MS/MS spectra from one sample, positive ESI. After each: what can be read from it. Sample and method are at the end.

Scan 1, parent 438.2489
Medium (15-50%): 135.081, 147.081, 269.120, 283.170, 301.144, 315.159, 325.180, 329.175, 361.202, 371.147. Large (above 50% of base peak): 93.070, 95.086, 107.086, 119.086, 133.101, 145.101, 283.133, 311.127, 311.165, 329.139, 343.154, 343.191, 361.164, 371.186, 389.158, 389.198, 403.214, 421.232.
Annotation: C23H36NO7+; most likely C23H32O7 as [M+NH4]+. No structure assigned. Elutes at 543 s.
Peak assignments: 389.198 = C22H29O6+ (loss of CH7NO); 371.186 = C22H27O5+ (loss of CH9NO2); 361.202 = C21H29O5+ (loss of C2H7NO2); 361.164 = C20H25O6+ (loss of C3H11NO); 343.191 = C21H27O4+ (loss of C2H9NO3); 343.154 = C20H23O5+ (loss of C3H13NO2); 329.175 = C20H25O4+; 325.180 = C21H25O3+; 311.165 = C20H23O3+; 147.081 = C10H11O+; 145.101 = C11H13+; 135.081 = C9H11O+; 133.101 = C10H13+; 119.086 = C9H11+; 107.086 = C8H11+; 95.086 = C7H11+; 93.070 = C7H9+

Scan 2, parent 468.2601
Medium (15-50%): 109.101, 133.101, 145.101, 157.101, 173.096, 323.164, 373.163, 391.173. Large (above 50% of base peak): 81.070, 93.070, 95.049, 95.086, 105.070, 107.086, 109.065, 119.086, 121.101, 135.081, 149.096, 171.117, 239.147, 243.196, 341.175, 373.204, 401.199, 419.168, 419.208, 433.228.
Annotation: C24H38NO8+; most likely C24H34O8 as [M+NH4]+. No structure assigned. Elutes at 544 s.
Peak assignments: 419.208 = C23H31O7+ (loss of CH7NO); 341.175 = C21H25O4+; 323.164 = C21H23O3+; 243.196 = C14H27O3+; 173.096 = C12H13O+; 171.117 = C13H15+; 157.101 = C12H13+; 149.096 = C10H13O+; 145.101 = C11H13+; 135.081 = C9H11O+; 133.101 = C10H13+; 121.101 = C9H13+; 119.086 = C9H11+; 109.101 = C8H13+; 109.065 = C7H9O+; 107.086 = C8H11+; 105.070 = C8H9+; 95.086 = C7H11+; 95.049 = C6H7O+; 93.070 = C7H9+; 81.070 = C6H9+

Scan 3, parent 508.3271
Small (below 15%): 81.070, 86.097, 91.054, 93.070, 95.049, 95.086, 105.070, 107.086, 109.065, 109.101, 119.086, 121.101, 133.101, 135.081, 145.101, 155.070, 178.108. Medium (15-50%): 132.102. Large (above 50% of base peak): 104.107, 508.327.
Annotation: [M+H]+ of C28H45NO7; probably CCC=CCC=CCC=CCC=CCC=CCC(=O)OCC(O)COC(OCC[N+](C)(C)C)C(=O)[O-] or a near isomer. Elutes at 545 s.
Peak assignments: 508.327 = C28H46NO7+ (precursor); 178.108 = C7H16NO4+; 132.102 = C6H14NO2+; 104.107 = C5H14NO+; 86.097 = C5H12N+
Structure candidates for C28H45NO7 [M+H]+, most likely first: 0.71 CCC=CCC=CCC=CCC=CCC=CCC(=O)OCC(O)COC(OCC[N+](C)(C)C)C(=O)[O-]; 0.29 not listed

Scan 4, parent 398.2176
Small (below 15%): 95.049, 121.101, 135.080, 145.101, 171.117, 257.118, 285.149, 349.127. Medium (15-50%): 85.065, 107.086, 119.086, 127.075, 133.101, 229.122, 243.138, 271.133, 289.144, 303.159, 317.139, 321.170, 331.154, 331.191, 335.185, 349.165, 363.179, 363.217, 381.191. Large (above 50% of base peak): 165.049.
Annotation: C20H32NO7+; most likely C20H28O7 as [M+NH4]+. No structure assigned. Elutes at 547 s.
Peak assignments: 381.191 = C20H29O7+ (loss of NH3); 363.179 = C20H27O6+ (loss of H2O + NH3); 349.165 = C19H25O6+ (loss of CH7NO); 335.185 = C19H27O5+ (loss of CH5NO2); 331.154 = C19H23O5+ (loss of CH9NO2); 321.170 = C18H25O5+ (loss of C2H7NO2); 317.139 = C18H21O5+ (loss of C2H11NO2); 303.159 = C18H23O4+ (loss of C2H9NO3); 289.144 = C17H21O4+; 285.149 = C18H21O3+; 271.133 = C17H19O3+; 171.117 = C13H15+; 145.101 = C11H13+; 135.080 = C9H11O+; 133.101 = C10H13+; 127.075 = C7H11O2+; 121.101 = C9H13+; 119.086 = C9H11+; 107.086 = C8H11+; 95.049 = C6H7O+; 85.065 = C5H9O+
Structure candidates for C20H28O7 [M+NH4]+, most likely first: 0.07 COC1(C(C)C)OC2CC3(C)OC(=CC3=O)C(C)C(O)C3OC(=O)C1(C)C23; 0.05 COC(=O)CC1(CC=C(C)CCC2OC2(C)C(=O)OC)CC(=O)CCC1=O (in silico); 0.04 COC(=O)CC1(CC2OC2(C)CCC=C(C)C(=O)OC)CC(=O)CCC1=O (in silico); 0.84 not listed

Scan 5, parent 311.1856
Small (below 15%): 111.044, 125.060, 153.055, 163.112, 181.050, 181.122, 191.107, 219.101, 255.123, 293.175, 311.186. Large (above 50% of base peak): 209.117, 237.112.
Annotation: Tentative composition C17H27O5+. Elutes at 547 s.
Peak assignments: 311.186 = C17H27O5+ (precursor); 293.175 = C17H25O4+ (loss of H2O); 255.123 = C13H19O5+ (loss of C4H8); 237.112 = C13H17O4+ (loss of C4H10O); 209.117 = C12H17O3+; 191.107 = C12H15O2+; 181.050 = C9H9O4+; 153.055 = C8H9O3+; 111.044 = C6H7O2+

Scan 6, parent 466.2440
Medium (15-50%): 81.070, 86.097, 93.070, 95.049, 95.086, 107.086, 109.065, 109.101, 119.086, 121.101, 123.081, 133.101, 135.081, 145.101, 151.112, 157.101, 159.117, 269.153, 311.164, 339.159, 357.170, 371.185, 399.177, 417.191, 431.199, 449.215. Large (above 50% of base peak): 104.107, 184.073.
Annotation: Formula candidates: C24H36NO8+ (score 0.85, explains 91%). Assuming C24H36NO8+: peaks explained: 417.191 C23H29O7+, 371.185 C22H27O5+, 357.170 C21H25O5+, 339.159 C21H23O4+, 269.153 C18H21O2+, 159.117 C12H15+, 157.101 C12H13+, 151.112 C10H15O+, 145.101 C11H13+, 135.081 C9H11O+, 133.101 C10H13+, 123.081 C8H11O+, 121.101 C9H13+, 119.086 C9H11+, 109.101 C8H13+, 109.065 C7H9O+, 107.086 C8H11+, 95.086 C7H11+, 95.049 C6H7O+, 93.070 C7H9+, 81.070 C6H9+. Elutes at 555 s.

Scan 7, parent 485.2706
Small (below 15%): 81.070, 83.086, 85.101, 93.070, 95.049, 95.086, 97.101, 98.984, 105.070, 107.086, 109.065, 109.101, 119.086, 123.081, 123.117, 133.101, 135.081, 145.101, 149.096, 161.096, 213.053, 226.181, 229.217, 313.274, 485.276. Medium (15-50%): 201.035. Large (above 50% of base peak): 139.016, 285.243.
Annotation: By mass alone: 109.101 C8H13+, 95.086 C7H11+, 81.070 C6H9+. Elutes at 562 s.

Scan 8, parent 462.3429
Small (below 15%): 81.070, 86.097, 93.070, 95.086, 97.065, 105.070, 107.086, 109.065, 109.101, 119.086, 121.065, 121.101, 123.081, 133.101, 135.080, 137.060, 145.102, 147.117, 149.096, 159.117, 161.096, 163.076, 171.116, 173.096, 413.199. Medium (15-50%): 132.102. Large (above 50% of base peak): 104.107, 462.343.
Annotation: [M+H]+ of C24H47NO7; a weak lead is LDGCC 14:0, CCCCCCCCCCCCCC(=O)OCC(O)COC(OCC[N+](C)(C)C)C(=O)[O-] or something close to it. Elutes at 573 s.
Peak assignments: 462.343 = C24H48NO7+ (precursor); 132.102 = C6H14NO2+; 107.086 = C8H11+; 104.107 = C5H14NO+
Structure candidates for C24H47NO7 [M+H]+, most likely first: 0.43 LDGCC 14:0, CCCCCCCCCCCCCC(=O)OCC(O)COC(OCC[N+](C)(C)C)C(=O)[O-]; 0.57 not listed

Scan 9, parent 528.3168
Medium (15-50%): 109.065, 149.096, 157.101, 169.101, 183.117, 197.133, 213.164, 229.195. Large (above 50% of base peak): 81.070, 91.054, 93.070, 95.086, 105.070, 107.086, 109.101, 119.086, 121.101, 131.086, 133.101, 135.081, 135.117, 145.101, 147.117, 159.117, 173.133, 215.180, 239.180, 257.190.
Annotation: Tentative composition C27H46NO9+. Elutes at 576 s.
Peak assignments: 257.190 = C18H25O+; 239.180 = C18H23+; 229.195 = C17H25+; 215.180 = C16H23+; 213.164 = C16H21+; 197.133 = C15H17+; 183.117 = C14H15+; 173.133 = C13H17+; 169.101 = C13H13+; 159.117 = C12H15+; 157.101 = C12H13+; 149.096 = C10H13O+; 147.117 = C11H15+; 145.101 = C11H13+; 135.117 = C10H15+; 135.081 = C9H11O+; 133.101 = C10H13+; 131.086 = C10H11+; 121.101 = C9H13+; 119.086 = C9H11+; 109.101 = C8H13+; 109.065 = C7H9O+; 107.086 = C8H11+; 105.070 = C8H9+; 95.086 = C7H11+; 93.070 = C7H9+; 91.054 = C7H7+; 81.070 = C6H9+

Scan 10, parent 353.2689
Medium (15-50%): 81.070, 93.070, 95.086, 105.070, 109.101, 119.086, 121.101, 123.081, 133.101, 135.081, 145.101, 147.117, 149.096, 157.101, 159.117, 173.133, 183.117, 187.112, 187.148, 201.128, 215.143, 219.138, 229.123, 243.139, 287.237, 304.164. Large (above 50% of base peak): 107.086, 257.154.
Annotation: C21H37O4+; most likely C21H36O4 as [M+H]+. No structure assigned. Elutes at 588 s.
Peak assignments: 287.237 = C20H31O+ (loss of CH6O3); 187.148 = C14H19+; 187.112 = C13H15O+; 183.117 = C14H15+; 173.133 = C13H17+; 159.117 = C12H15+; 157.101 = C12H13+; 149.096 = C10H13O+; 147.117 = C11H15+; 145.101 = C11H13+; 135.081 = C9H11O+; 133.101 = C10H13+; 123.081 = C8H11O+; 121.101 = C9H13+; 119.086 = C9H11+; 109.101 = C8H13+; 107.086 = C8H11+; 105.070 = C8H9+; 95.086 = C7H11+; 93.070 = C7H9+; 81.070 = C6H9+

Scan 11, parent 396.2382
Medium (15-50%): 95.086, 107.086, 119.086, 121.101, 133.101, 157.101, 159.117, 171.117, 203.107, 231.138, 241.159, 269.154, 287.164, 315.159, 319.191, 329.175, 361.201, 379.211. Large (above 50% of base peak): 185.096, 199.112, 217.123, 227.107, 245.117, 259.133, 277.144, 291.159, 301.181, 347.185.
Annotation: C21H34NO6+; most likely C21H30O6 as [M+NH4]+. No structure assigned. Elutes at 592 s.
Peak assignments: 379.211 = C21H31O6+ (loss of NH3); 361.201 = C21H29O5+ (loss of H2O + NH3); 347.185 = C20H27O5+ (loss of CH7NO); 329.175 = C20H25O4+ (loss of CH9NO2); 319.191 = C19H27O4+ (loss of C2H7NO2); 315.159 = C19H23O4+ (loss of C2H11NO2); 301.181 = C19H25O3+ (loss of C2H9NO3); 291.159 = C17H23O4+; 287.164 = C18H23O3+; 277.144 = C16H21O4+; 269.154 = C18H21O2+; 231.138 = C15H19O2+; 217.123 = C14H17O2+; 203.107 = C13H15O2+; 199.112 = C14H15O+; 185.096 = C13H13O+; 171.117 = C13H15+; 159.117 = C12H15+; 157.101 = C12H13+; 133.101 = C10H13+; 121.101 = C9H13+; 119.086 = C9H11+; 107.086 = C8H11+; 95.086 = C7H11+

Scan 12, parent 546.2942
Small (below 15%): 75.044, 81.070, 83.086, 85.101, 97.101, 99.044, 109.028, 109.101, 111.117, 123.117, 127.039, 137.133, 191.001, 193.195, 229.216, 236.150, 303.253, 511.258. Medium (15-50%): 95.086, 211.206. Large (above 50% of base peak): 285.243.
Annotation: A weak lead: SQMG 14:0, C23H44O11S, [M+NH4]+. Elutes at 598 s.
Peak assignments: 303.253 = C17H35O4+; 285.243 = C17H33O3+; 229.216 = C14H29O2+; 211.206 = C14H27O+; 123.117 = C9H15+; 111.117 = C8H15+; 109.101 = C8H13+; 97.101 = C7H13+; 95.086 = C7H11+; 85.101 = C6H13+; 81.070 = C6H9+

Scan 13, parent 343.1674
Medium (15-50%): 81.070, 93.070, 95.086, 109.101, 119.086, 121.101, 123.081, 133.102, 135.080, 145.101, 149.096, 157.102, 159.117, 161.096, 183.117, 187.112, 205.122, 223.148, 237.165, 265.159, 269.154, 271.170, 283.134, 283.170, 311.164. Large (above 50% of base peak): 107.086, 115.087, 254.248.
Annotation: Tentative composition C18H28ClO4+. This ion alone may not settle the call. Elutes at 604 s.
Peak assignments: 271.170 = C18H23O2+ (loss of H5ClO2); 237.165 = C18H21+; 223.148 = C17H19+; 205.122 = C13H17O2+; 187.112 = C13H15O+; 183.117 = C14H15+; 161.096 = C11H13O+; 159.117 = C12H15+; 157.102 = C12H13+; 149.096 = C10H13O+; 145.101 = C11H13+; 135.080 = C9H11O+; 133.102 = C10H13+; 123.081 = C8H11O+; 121.101 = C9H13+; 119.086 = C9H11+; 109.101 = C8H13+; 107.086 = C8H11+; 95.086 = C7H11+; 93.070 = C7H9+; 81.070 = C6H9+

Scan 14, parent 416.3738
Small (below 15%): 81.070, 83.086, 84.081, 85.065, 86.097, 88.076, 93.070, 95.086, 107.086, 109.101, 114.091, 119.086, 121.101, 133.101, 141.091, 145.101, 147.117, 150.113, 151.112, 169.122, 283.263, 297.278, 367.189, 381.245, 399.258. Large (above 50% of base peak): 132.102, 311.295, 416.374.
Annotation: [M+H]+ of C24H49NO4; a weak lead is CCCCCCCCCCCCCCCCCC(=O)OCCN(CCO)CCO or something close to it. Class: Fatty Acyls. Elutes at 620 s.
Peak assignments: 416.374 = C24H50NO4+ (precursor); 311.295 = C20H39O2+; 283.263 = C18H35O2+; 132.102 = C6H14NO2+; 114.091 = C6H12NO+; 88.076 = C4H10NO+
Structure candidates for C24H49NO4 [M+H]+, most likely first: 0.63 CCCCCCCCCCCCCCCCCC(=O)OCCN(CCO)CCO; 0.37 not listed

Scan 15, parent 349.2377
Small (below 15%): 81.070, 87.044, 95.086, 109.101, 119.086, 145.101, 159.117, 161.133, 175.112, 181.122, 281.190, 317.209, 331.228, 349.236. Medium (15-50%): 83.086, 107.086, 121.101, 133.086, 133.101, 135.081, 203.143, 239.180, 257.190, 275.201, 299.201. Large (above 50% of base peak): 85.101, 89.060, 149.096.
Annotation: C21H33O4+; most likely C21H32O4 as [M+H]+. No structure assigned. Elutes at 628 s.
Peak assignments: 349.236 = C21H33O4+ (precursor); 331.228 = C21H31O3+ (loss of H2O); 299.201 = C20H27O2+ (loss of CH6O2); 281.190 = C20H25O+ (loss of CH8O3); 275.201 = C18H27O2+ (loss of C3H6O2); 257.190 = C18H25O+ (loss of C3H8O3); 239.180 = C18H23+; 203.143 = C14H19O+; 181.122 = C11H17O2+; 175.112 = C12H15O+; 161.133 = C12H17+; 159.117 = C12H15+; 149.096 = C10H13O+; 145.101 = C11H13+; 135.081 = C9H11O+; 133.101 = C10H13+; 121.101 = C9H13+; 119.086 = C9H11+; 109.101 = C8H13+; 107.086 = C8H11+; 95.086 = C7H11+; 87.044 = C4H7O2+; 85.101 = C6H13+; 83.086 = C6H11+; 81.070 = C6H9+

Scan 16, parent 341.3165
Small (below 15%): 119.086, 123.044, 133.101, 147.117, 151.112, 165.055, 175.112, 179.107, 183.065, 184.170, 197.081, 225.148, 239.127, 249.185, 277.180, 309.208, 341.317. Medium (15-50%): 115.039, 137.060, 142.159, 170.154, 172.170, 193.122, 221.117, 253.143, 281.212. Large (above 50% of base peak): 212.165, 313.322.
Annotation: C20H41N2O2+; most likely C20H40N2O2 as [M+H]+. No structure assigned. Elutes at 630 s.
Peak assignments: 341.317 = C20H41N2O2+ (precursor); 313.322 = C19H41N2O+ (loss of CO); 212.165 = C12H22NO2+; 184.170 = C11H22NO+; 179.107 = C11H15O2+; 175.112 = C12H15O+; 172.170 = C10H22NO+; 170.154 = C10H20NO+; 151.112 = C10H15O+; 142.159 = C9H20N+; 137.060 = C8H9O2+; 133.101 = C10H13+; 123.044 = C7H7O2+

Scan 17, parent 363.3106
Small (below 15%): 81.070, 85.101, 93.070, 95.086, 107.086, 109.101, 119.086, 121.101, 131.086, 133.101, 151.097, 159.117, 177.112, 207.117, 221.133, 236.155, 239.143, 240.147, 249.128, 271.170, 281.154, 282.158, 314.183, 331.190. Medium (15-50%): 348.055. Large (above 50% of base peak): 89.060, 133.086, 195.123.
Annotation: [M+H]+ of C20H42O5; probably 3,6,9,12-Tetraoxatetracosan-1-ol, CCCCCCCCCCCCOCCOCCOCCOCCO or a near isomer. Class: Organooxygen compounds. Elutes at 633 s.
Peak assignments: 195.123 = C8H19O5+; 159.117 = C12H15+; 151.097 = C6H15O4+; 133.101 = C10H13+; 131.086 = C10H11+; 121.101 = C9H13+; 119.086 = C9H11+; 109.101 = C8H13+; 107.086 = C8H11+; 95.086 = C7H11+; 93.070 = C7H9+; 85.101 = C6H13+; 81.070 = C6H9+
Structure candidates for C20H42O5 [M+H]+, most likely first: 0.22 3,6,9,12-Tetraoxatetracosan-1-ol, CCCCCCCCCCCCOCCOCCOCCOCCO; 0.78 not listed

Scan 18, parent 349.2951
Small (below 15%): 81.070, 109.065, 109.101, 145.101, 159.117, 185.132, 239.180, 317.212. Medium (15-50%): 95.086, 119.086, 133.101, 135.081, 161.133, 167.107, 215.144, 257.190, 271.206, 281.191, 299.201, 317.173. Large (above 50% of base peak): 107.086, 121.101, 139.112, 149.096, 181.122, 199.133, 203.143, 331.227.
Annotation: Tentative composition C19H41O5+. Elutes at 634 s.
Peak assignments: 181.122 = C11H17O2+; 167.107 = C10H15O2+; 161.133 = C12H17+; 159.117 = C12H15+; 149.096 = C10H13O+; 145.101 = C11H13+; 139.112 = C9H15O+; 135.081 = C9H11O+; 133.101 = C10H13+; 121.101 = C9H13+; 119.086 = C9H11+; 109.101 = C8H13+; 109.065 = C7H9O+; 107.086 = C8H11+; 95.086 = C7H11+; 81.070 = C6H9+

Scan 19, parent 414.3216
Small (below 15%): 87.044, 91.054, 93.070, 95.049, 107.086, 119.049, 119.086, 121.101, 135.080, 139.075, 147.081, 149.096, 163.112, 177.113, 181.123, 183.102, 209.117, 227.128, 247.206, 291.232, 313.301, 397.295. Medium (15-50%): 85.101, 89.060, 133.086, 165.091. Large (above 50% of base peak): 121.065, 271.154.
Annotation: C23H44NO5+; most likely C23H40O5 as [M+NH4]+. No structure assigned. Elutes at 636 s.
Peak assignments: 397.295 = C23H41O5+ (loss of NH3); 271.154 = C14H23O5+; 209.117 = C12H17O3+; 165.091 = C10H13O2+; 147.081 = C10H11O+; 121.065 = C8H9O+; 93.070 = C7H9+; 85.101 = C6H13+
Structure candidates for C23H40O5 [M+NH4]+, most likely first: 0.30 CCCCCCC(C)(C)c1ccc(OCCOCCOCCOCCO)cc1; 0.70 not listed

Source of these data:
Source given for the study: Ocean Environmental Samples
MS platform: Q Exactive
Study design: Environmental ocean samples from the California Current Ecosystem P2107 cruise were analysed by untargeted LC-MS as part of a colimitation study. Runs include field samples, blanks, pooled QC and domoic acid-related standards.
Method: Q Exactive
Title: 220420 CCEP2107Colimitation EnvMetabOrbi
Keywords: Ocean
